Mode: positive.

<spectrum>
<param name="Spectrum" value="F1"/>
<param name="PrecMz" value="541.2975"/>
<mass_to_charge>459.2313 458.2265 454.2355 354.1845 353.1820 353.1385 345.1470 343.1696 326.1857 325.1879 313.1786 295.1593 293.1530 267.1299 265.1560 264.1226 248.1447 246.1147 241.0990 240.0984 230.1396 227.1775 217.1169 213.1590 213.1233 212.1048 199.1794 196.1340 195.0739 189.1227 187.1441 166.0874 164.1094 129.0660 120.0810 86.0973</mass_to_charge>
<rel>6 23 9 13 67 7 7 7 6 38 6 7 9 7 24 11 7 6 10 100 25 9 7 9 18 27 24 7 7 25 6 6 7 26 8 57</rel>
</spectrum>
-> Best ion formula, uncertain: C24H41N6O8+. Estimated probability 0.77. RT 3.8 min.
Peak assignments: 86.0973 C5H12N+; 120.0810 C8H10N+; 129.0660 C5H9N2O2+; 187.1441 C9H19N2O2+; 189.1227 C8H17N2O3+; 196.1340 C11H18NO2+; 213.1233 C10H17N2O3+; 213.1590 C11H21N2O2+; 240.0984 C10H14N3O4+; 248.1447 C18H18N+; 265.1560 C14H21N2O3+; 267.1299 C8H19N4O6+; 293.1530 C20H21O2+; 295.1593 C10H23N4O6+; 313.1786 C20H25O3+; 325.1879 C15H25N4O4+; 353.1820 C16H25N4O5+

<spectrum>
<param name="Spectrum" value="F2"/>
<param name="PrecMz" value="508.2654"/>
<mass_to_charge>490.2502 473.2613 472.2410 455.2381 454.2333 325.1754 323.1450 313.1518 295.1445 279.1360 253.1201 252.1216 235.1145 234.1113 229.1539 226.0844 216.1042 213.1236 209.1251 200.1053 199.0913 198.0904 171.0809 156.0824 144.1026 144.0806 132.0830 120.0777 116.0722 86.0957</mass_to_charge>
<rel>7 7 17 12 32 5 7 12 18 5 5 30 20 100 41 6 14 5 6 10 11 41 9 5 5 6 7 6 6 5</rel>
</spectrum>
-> Losses from the precursor: 3 H2O to 454.2333. By mass alone: 144.1026 C7H14NO2+, 144.0806 C10H10N+. No formula scored well. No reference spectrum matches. RT 3.9 min.

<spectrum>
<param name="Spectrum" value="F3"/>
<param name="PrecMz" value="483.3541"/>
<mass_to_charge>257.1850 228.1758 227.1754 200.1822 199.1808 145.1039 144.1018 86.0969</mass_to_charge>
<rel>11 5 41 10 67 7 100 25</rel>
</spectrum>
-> By mass alone: 86.0969 C5H12N+. Candidate ion formulas, none certain: C25H47N4O5+ (86% of fragment height). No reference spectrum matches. RT 4.9 min.

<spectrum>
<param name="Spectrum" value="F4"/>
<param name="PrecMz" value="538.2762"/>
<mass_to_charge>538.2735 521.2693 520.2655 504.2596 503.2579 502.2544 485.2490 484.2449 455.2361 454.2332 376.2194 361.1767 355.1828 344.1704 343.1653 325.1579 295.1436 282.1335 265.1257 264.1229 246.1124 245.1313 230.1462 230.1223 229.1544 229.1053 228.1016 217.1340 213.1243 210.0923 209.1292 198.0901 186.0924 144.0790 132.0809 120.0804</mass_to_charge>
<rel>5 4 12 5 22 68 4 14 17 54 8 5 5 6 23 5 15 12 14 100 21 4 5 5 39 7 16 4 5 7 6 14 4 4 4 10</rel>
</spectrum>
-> Best ion formula, uncertain: C26H40N3O9+. Estimated probability 0.57. RT 3.8 min.
Peak assignments: 120.0804 C8H10N+; 132.0809 C9H10N+; 198.0901 C13H12NO+; 209.1292 C11H17N2O2+; 210.0923 C14H12NO+; 213.1243 C10H17N2O3+; 228.1016 C14H14NO2+; 229.1544 C11H21N2O3+; 246.1124 C14H16NO3+; 264.1229 C14H18NO4+; 282.1335 C14H20NO5+; 295.1436 C18H19N2O2+; 343.1653 C19H23N2O4+; 361.1767 C19H25N2O5+; 454.2332 C25H32N3O5+ (loss of CH8O4); 484.2449 C26H34N3O6+ (loss of 3 H2O); 502.2544 C26H36N3O7+ (loss of 2 H2O); 520.2655 C26H38N3O8+ (loss of H2O); 538.2735 precursor
Candidates for C26H39N3O9 [M+H]+, with the chance of each: 0.06 CC(C)CC(NC(=O)C1CCCN1C(=O)C(Cc1ccccc1)NCC(=O)C(O)C(O)C(O)CO)C(=O)O (in silico); 0.06 CCC(C)C(NC(=O)C1CCCN1C(=O)C(Cc1ccccc1)NCC(=O)C(O)C(O)C(O)CO)C(=O)O (in silico); 0.88 not listed

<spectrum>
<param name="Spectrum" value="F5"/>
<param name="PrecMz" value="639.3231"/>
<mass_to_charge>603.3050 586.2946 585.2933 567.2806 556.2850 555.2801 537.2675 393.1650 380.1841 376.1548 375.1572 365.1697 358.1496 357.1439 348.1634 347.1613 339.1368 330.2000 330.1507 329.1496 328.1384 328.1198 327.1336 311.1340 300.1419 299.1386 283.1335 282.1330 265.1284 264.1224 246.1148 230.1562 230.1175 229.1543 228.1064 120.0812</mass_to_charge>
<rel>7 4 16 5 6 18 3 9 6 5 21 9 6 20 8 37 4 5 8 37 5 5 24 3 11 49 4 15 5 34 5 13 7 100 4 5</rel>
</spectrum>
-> Losses from the precursor: 3 H2O to 585.2933. By mass alone: 120.0812 C8H10N+. No formula scored well. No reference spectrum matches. RT 3.7 min.

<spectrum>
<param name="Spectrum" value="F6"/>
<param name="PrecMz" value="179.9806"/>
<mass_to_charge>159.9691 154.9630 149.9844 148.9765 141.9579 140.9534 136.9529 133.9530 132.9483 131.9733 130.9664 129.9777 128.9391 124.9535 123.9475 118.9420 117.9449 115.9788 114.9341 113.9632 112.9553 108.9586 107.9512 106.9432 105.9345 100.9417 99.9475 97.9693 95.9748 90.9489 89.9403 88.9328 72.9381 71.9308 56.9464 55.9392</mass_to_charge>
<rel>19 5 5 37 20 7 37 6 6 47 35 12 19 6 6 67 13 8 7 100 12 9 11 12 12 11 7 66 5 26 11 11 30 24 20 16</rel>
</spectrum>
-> Reads as inorganic or metal-containing ion. Estimated probability 0.80. RT 13.3 min.

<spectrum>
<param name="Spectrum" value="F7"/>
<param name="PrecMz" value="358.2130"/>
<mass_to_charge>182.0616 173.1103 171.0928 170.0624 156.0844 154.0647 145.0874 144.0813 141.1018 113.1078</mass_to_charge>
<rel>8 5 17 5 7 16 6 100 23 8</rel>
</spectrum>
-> C20H28N3O3+; most likely C20H27N3O3 as [M+H]+. No structure assigned. Likely class: Carboxylic acids and derivatives. Estimated probability 0.90. RT 4.9 min.
Peak assignments: 113.1078 C6H13N2+; 141.1018 C7H13N2O+; 144.0813 C10H10N+; 154.0647 C11H8N+

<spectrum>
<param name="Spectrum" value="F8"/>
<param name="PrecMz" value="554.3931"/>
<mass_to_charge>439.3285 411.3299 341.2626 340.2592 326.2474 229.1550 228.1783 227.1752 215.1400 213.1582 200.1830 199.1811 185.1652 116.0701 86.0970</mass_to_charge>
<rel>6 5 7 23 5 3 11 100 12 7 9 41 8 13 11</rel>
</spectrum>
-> C28H52N5O6+; most likely C28H51N5O6 as [M+H]+. No structure assigned. Likely class: Polypeptides. A better scan would help confirm this. Estimated probability 0.85. RT 4.4 min.
Peak assignments: 86.0970 C5H12N+; 116.0701 C5H10NO2+; 185.1652 C10H21N2O+; 199.1811 C11H23N2O+; 215.1400 C10H19N2O3+; 227.1752 C12H23N2O2+; 340.2592 C18H34N3O3+; 439.3285 C23H43N4O4+

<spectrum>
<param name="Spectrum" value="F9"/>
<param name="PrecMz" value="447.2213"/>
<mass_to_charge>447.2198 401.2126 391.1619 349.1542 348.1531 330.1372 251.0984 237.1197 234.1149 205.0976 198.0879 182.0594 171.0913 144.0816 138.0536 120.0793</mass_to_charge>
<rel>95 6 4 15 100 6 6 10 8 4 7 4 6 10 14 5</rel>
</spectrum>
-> By mass alone: 171.0913 C11H11N2+, 144.0816 C10H10N+. No formula scored well. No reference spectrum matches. RT 3.7 min.

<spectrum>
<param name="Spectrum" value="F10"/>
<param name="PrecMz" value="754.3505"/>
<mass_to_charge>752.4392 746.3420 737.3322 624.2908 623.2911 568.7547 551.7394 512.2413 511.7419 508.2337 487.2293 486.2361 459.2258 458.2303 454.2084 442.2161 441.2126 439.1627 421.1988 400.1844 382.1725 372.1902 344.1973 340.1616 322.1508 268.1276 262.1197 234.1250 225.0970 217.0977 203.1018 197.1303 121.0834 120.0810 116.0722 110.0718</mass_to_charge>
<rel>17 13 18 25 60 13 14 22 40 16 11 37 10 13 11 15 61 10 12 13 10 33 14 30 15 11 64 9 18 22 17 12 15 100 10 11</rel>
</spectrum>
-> By mass alone: 120.0810 C8H10N+. No formula scored well. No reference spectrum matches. RT 4.5 min.

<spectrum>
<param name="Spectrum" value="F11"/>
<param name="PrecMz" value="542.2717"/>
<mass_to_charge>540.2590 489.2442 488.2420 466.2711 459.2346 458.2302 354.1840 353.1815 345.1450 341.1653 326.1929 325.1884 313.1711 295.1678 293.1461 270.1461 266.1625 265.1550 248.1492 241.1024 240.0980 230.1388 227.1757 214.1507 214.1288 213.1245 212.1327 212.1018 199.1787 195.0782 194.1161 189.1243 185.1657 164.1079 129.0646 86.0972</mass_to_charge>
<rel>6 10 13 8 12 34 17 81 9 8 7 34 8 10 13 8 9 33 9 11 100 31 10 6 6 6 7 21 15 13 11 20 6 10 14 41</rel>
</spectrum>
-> By mass alone: 164.1079 C10H14NO+, 86.0972 C5H12N+. No formula scored well. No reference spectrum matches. RT 3.8 min.

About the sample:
Source given for the study: food metagenome
Acquired on: maXis
Preparation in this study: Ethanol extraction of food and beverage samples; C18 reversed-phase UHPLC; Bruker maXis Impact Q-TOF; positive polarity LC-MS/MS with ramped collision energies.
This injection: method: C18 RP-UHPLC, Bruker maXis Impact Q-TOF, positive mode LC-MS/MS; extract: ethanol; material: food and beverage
Study: Global Foodomics dataset 3500
MassIVE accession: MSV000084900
